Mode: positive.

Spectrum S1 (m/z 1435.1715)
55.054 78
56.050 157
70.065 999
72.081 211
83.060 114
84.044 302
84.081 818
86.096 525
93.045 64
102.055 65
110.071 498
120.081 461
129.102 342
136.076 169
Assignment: Fragments with one fitting formula: 136.076 C8H10NO+, 129.102 C6H13N2O+, 120.081 C8H10N+, 110.071 C5H8N3+, 102.055 C4H8NO2+, 93.045 C5H5N2+, 86.096 C5H12N+, 84.081 C5H10N+, 84.044 C4H6NO+, 83.060 C4H7N2+, 72.081 C4H10N+, 70.065 C4H8N+, 56.050 C3H6N+, 55.054 C4H7+. Formula: undetermined. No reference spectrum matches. Retention 319 s.

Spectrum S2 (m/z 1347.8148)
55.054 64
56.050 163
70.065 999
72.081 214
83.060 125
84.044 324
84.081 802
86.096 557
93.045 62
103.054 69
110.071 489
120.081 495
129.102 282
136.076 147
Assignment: Fragments with one fitting formula: 136.076 C8H10NO+, 129.102 C6H13N2O+, 120.081 C8H10N+, 110.071 C5H8N3+, 103.054 C8H7+, 93.045 C5H5N2+, 86.096 C5H12N+, 84.081 C5H10N+, 84.044 C4H6NO+, 83.060 C4H7N2+, 72.081 C4H10N+, 70.065 C4H8N+, 56.050 C3H6N+, 55.054 C4H7+. Formula: undetermined. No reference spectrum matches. Retention 319 s.

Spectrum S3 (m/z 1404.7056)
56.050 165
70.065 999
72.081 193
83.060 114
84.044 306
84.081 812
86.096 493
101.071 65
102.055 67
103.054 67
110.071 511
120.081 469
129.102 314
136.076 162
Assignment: Fragments with one fitting formula: 136.076 C8H10NO+, 129.102 C6H13N2O+, 120.081 C8H10N+, 110.071 C5H8N3+, 103.054 C8H7+, 102.055 C4H8NO2+, 101.071 C4H9N2O+, 86.096 C5H12N+, 84.081 C5H10N+, 84.044 C4H6NO+, 83.060 C4H7N2+, 72.081 C4H10N+, 70.065 C4H8N+, 56.050 C3H6N+. Formula: undetermined. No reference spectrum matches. Retention 320 s.

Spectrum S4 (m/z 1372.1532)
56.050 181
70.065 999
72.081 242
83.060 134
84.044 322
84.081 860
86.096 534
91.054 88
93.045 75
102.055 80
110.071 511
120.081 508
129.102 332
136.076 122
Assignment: Fragments with one fitting formula: 136.076 C8H10NO+, 129.102 C6H13N2O+, 120.081 C8H10N+, 110.071 C5H8N3+, 102.055 C4H8NO2+, 93.045 C5H5N2+, 91.054 C7H7+, 86.096 C5H12N+, 84.081 C5H10N+, 84.044 C4H6NO+, 83.060 C4H7N2+, 72.081 C4H10N+, 70.065 C4H8N+, 56.050 C3H6N+. Formula: undetermined. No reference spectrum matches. Retention 320 s.

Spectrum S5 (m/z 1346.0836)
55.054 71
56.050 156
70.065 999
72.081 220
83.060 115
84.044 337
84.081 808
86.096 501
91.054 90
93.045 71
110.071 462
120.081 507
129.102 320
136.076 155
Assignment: Fragments with one fitting formula: 136.076 C8H10NO+, 129.102 C6H13N2O+, 120.081 C8H10N+, 110.071 C5H8N3+, 93.045 C5H5N2+, 91.054 C7H7+, 86.096 C5H12N+, 84.081 C5H10N+, 84.044 C4H6NO+, 83.060 C4H7N2+, 72.081 C4H10N+, 70.065 C4H8N+, 56.050 C3H6N+, 55.054 C4H7+. Formula: undetermined. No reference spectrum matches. Retention 320 s.

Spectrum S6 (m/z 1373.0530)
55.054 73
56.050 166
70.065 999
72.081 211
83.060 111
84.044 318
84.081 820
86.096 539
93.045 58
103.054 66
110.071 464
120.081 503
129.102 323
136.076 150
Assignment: Fragments with one fitting formula: 136.076 C8H10NO+, 129.102 C6H13N2O+, 120.081 C8H10N+, 110.071 C5H8N3+, 103.054 C8H7+, 93.045 C5H5N2+, 86.096 C5H12N+, 84.081 C5H10N+, 84.044 C4H6NO+, 83.060 C4H7N2+, 72.081 C4H10N+, 70.065 C4H8N+, 56.050 C3H6N+, 55.054 C4H7+. Formula: undetermined. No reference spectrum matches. Retention 320 s.

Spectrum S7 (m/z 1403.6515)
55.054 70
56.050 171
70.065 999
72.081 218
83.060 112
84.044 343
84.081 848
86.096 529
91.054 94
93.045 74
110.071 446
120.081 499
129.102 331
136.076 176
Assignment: Fragments with one fitting formula: 136.076 C8H10NO+, 129.102 C6H13N2O+, 120.081 C8H10N+, 110.071 C5H8N3+, 93.045 C5H5N2+, 91.054 C7H7+, 86.096 C5H12N+, 84.081 C5H10N+, 84.044 C4H6NO+, 83.060 C4H7N2+, 72.081 C4H10N+, 70.065 C4H8N+, 56.050 C3H6N+, 55.054 C4H7+. Formula: undetermined. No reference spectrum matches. Retention 320 s.

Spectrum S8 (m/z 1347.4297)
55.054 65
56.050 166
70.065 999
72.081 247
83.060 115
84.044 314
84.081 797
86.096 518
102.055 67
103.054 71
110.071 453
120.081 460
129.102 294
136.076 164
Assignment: Fragments with one fitting formula: 136.076 C8H10NO+, 129.102 C6H13N2O+, 120.081 C8H10N+, 110.071 C5H8N3+, 103.054 C8H7+, 102.055 C4H8NO2+, 86.096 C5H12N+, 84.081 C5H10N+, 84.044 C4H6NO+, 83.060 C4H7N2+, 72.081 C4H10N+, 70.065 C4H8N+, 56.050 C3H6N+, 55.054 C4H7+. Formula: undetermined. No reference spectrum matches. Retention 320 s.

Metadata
Sample origin: Mus musculus
Acquired on: Q Exactive
Preparation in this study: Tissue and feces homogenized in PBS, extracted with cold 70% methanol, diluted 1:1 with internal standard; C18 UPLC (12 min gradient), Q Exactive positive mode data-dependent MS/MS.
This injection: extract: 70% methanol; genotype: wild type; material: blood serum
Study: BAAT knockout mouse metabolome
